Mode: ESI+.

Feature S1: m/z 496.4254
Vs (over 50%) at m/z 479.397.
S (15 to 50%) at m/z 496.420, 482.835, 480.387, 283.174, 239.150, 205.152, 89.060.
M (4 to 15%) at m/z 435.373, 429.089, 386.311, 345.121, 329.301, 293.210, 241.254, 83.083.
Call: Ion formula probably C26H58NO7+. This scan alone may not settle the call. Retention 3.4 min.

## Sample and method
Instrument: 6560 Q-TOF LC/MS
Preparation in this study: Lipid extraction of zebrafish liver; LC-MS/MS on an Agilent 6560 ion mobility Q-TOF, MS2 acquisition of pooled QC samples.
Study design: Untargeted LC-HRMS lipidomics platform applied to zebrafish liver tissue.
Run type: pooled QC
Title: Lipidomics of zebrafish liver tissues
Tags: lipidomics
